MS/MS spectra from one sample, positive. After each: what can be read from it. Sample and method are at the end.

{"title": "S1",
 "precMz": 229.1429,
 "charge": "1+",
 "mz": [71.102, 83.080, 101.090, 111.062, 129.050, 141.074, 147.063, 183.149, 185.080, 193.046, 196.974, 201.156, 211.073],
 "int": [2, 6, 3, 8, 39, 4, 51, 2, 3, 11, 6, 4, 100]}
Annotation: Tentative composition C12H21O4+. A better scan would help confirm this. Some main peaks are unassigned, so the spectrum may be mixed. Observed at 9.8 min.

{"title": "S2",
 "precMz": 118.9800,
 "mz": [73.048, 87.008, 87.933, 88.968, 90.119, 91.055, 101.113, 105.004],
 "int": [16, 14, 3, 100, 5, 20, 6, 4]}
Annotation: Reads as inorganic or metal-containing ion. Observed at 9.8 min.

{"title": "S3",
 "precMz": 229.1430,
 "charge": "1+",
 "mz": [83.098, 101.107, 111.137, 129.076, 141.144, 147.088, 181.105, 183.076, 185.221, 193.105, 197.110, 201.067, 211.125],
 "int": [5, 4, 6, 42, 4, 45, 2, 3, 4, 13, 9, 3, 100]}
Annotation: Tentative composition C12H21O4+. A better scan would help confirm this. Some main peaks are unassigned, so the spectrum may be mixed. Observed at 9.8 min.

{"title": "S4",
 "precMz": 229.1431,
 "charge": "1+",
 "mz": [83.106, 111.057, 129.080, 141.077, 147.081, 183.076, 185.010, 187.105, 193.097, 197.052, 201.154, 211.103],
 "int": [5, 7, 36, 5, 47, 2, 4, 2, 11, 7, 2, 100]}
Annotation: Tentative composition C12H21O4+. A better scan would help confirm this. Some main peaks are unassigned, so the spectrum may be mixed. Observed at 9.8 min.

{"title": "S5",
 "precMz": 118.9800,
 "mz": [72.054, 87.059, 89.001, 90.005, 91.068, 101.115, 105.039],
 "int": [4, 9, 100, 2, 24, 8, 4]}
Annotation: Reads as inorganic or metal-containing ion. A better scan would help confirm this. Observed at 9.9 min.

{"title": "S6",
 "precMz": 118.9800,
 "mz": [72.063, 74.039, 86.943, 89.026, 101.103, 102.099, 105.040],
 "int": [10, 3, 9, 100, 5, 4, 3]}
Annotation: Reads as inorganic or metal-containing ion. A better scan would help confirm this. Observed at 9.9 min.

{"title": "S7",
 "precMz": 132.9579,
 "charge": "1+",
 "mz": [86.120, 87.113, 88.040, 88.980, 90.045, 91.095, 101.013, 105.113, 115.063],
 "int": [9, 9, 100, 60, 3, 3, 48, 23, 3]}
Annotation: Reads as inorganic or metal-containing ion. A better scan would help confirm this. Observed at 9.8 min.

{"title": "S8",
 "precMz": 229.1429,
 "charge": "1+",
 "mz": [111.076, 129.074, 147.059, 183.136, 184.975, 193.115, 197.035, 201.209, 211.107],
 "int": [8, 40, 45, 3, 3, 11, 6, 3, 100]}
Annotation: The ion is C12H21O4+. A better scan would help confirm this. Some main peaks are unassigned, so the spectrum may be mixed. Observed at 9.8 min.

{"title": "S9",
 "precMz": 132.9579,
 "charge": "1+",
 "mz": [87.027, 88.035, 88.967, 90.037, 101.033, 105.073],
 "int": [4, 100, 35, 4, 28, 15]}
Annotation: Reads as inorganic or metal-containing ion. A better scan would help confirm this. Observed at 9.8 min.

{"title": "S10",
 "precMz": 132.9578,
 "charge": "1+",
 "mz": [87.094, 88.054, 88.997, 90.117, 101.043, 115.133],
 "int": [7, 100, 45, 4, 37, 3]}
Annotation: Reads as inorganic or metal-containing ion. A better scan would help confirm this. Observed at 9.8 min.

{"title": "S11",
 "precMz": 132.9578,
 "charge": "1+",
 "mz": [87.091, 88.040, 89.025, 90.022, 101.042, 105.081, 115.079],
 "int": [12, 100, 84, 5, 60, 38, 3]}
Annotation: Reads as inorganic or metal-containing ion. A better scan would help confirm this. Observed at 9.9 min.

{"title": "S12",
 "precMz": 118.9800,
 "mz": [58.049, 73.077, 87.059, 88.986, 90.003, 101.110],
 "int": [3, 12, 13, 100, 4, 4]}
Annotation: Reads as inorganic or metal-containing ion. A better scan would help confirm this. Observed at 9.8 min.

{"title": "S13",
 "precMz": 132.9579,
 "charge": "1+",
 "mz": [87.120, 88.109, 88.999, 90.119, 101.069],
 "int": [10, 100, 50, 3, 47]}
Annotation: Reads as inorganic or metal-containing ion. A better scan would help confirm this. Observed at 9.9 min.

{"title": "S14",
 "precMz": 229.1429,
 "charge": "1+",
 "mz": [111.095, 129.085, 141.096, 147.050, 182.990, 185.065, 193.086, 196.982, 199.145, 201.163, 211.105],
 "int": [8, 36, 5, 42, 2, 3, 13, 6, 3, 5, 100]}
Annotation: Tentative composition C12H21O4+. A better scan would help confirm this. Some main peaks are unassigned, so the spectrum may be mixed. Observed at 9.9 min.

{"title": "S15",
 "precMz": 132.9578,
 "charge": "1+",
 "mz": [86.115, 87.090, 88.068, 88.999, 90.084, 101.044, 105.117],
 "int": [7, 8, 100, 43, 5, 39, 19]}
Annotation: Reads as inorganic or metal-containing ion. A better scan would help confirm this. Observed at 9.8 min.

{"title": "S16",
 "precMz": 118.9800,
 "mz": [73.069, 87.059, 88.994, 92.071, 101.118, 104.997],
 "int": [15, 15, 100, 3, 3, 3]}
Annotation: Reads as inorganic or metal-containing ion. A better scan would help confirm this. Observed at 9.8 min.

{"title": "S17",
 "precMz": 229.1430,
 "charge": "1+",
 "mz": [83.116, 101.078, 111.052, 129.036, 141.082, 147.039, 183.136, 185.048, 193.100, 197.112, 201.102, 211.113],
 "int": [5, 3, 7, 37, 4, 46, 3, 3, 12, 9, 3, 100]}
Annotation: Tentative composition C12H21O4+. A better scan would help confirm this. Some main peaks are unassigned, so the spectrum may be mixed. Observed at 9.9 min.

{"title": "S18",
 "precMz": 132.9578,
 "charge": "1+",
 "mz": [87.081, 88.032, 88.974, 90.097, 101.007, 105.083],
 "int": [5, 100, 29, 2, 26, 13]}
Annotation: Reads as inorganic or metal-containing ion. A better scan would help confirm this. Observed at 9.8 min.

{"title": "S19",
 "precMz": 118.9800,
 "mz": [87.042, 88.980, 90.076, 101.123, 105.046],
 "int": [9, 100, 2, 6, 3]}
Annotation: Reads as inorganic or metal-containing ion. A better scan would help confirm this. Observed at 9.8 min.

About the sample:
Source: Homo sapiens
Mass spectrometer: LTQ Orbitrap Velos (Thermo Scientific)
Material: maternal plasma
Project: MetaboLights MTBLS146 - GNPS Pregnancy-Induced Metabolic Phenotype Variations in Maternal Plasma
